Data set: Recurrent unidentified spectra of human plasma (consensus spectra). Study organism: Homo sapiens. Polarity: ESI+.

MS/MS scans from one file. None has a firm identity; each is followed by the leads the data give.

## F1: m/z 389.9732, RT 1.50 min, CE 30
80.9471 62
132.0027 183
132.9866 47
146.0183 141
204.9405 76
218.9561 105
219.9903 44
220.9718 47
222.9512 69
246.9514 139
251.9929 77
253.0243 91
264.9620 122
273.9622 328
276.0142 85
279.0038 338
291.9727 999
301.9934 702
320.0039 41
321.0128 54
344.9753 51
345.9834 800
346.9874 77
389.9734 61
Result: Likely inorganic or metal-containing ion. A better scan would help confirm this.

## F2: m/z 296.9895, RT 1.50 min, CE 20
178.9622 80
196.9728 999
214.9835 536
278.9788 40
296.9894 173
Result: Likely inorganic or metal-containing ion.

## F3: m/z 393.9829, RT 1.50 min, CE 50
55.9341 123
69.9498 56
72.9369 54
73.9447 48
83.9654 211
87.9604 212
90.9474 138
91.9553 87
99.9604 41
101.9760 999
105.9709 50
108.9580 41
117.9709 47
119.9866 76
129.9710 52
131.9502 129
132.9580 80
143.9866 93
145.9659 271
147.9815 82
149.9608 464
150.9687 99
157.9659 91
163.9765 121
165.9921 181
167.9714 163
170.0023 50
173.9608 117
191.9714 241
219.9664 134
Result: Likely inorganic or metal-containing ion.

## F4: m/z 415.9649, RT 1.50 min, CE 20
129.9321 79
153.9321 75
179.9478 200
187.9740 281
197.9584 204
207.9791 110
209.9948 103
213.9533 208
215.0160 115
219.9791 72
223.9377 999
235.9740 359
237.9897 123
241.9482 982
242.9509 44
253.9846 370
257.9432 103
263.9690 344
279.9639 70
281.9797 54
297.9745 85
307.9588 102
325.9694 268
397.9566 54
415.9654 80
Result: Likely inorganic or metal-containing ion.

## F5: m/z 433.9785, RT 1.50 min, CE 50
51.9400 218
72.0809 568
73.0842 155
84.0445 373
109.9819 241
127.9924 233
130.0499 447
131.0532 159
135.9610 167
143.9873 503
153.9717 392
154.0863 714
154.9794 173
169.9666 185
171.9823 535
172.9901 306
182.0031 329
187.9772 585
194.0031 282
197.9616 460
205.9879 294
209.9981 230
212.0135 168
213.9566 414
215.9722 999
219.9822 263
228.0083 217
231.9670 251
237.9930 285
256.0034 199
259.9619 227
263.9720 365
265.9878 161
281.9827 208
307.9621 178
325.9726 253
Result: Likely inorganic or metal-containing ion.

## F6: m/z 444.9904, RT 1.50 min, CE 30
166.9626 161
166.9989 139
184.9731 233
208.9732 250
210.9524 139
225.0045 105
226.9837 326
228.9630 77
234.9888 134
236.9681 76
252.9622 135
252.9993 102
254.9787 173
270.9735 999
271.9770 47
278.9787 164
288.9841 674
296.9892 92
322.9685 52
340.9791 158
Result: Likely inorganic or metal-containing ion.

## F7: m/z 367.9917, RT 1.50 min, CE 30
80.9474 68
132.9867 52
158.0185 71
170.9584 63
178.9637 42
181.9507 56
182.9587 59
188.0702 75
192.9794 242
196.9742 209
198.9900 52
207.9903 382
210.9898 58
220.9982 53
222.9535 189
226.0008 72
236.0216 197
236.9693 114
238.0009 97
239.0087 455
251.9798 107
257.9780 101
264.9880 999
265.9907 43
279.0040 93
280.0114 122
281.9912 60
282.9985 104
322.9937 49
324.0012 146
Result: Reads as iron adduct ion (FeC9H14NO11+).

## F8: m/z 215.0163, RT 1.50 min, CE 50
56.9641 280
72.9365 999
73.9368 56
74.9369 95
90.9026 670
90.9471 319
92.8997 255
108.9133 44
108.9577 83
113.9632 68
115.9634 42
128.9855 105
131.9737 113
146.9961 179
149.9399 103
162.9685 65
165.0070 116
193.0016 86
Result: Likely inorganic or metal-containing ion.

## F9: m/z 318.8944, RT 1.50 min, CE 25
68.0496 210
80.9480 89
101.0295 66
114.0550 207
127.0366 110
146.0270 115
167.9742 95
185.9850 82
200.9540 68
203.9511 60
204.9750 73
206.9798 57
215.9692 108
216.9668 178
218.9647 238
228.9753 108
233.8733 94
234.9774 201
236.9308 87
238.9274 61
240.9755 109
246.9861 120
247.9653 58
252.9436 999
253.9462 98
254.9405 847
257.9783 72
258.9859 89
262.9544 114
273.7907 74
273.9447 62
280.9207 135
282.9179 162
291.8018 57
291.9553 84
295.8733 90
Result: Likely inorganic or metal-containing ion.

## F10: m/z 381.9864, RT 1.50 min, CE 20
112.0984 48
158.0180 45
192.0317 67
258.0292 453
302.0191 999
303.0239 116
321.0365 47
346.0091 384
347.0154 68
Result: Reads as iron adduct ion (FeC13H12NO9+).

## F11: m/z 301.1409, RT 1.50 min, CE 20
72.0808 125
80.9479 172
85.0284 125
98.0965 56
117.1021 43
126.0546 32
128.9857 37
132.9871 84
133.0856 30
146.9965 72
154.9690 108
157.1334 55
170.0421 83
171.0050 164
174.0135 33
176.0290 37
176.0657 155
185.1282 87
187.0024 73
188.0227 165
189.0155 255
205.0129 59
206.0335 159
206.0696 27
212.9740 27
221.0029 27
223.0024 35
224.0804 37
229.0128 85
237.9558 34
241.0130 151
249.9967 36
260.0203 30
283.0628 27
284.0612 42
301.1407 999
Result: Ion formula probably C16H22NaO4+.

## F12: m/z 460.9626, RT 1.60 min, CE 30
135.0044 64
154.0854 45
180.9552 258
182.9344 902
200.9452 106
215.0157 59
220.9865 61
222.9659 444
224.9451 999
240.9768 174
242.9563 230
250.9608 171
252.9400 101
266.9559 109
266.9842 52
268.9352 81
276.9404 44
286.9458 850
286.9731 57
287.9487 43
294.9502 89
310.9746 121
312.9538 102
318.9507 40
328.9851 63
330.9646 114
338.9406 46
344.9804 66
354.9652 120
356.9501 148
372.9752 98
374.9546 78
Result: Likely inorganic or metal-containing ion.

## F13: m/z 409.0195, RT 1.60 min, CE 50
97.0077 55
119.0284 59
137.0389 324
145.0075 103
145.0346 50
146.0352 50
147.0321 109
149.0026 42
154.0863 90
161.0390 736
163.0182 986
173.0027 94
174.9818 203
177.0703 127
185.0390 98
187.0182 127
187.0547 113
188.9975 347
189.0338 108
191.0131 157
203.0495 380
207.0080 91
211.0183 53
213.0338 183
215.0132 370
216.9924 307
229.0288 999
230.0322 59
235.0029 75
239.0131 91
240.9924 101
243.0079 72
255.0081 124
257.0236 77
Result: Likely metal adduct ion.

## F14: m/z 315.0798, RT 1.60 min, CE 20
158.9731 8
182.0417 17 C6H9NNaO4+
199.0045 6
257.0740 10 C8H14N2NaO6+ loss of C2H2O2
315.0799 999 C10H16N2NaO8+ precursor
Result: Likely EDTA, O=C(O)CN(CCN(CC(=O)O)CC(=O)O)CC(=O)O (C10H16N2O8, [M+Na]+).
Chance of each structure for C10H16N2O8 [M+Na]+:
EDTA, O=C(O)CN(CCN(CC(=O)O)CC(=O)O)CC(=O)O (0.74)
none of these (0.26)

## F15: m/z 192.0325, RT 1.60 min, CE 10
88.0388 59 C3H6NO2+
129.0179 122 C5H5O4+ loss of CH5NS
146.0268 999 C5H8NO2S+ loss of CH2O2
147.0288 86
157.0130 74
168.9399 47
174.9913 285
192.0326 897 C6H10NO4S+ precursor
Result: Ion formula probably C6H10NO4S+.
Chance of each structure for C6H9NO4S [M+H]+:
2-methyl-1,3-thiazolidine-2,4-dicarboxylic acid, CC1(C(=O)O)NC(C(=O)O)CS1 (0.17)
none of these (0.83)

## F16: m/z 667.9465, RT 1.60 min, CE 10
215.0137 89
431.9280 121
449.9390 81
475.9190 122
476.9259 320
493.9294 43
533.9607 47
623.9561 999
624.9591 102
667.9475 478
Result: Likely inorganic or metal-containing ion.
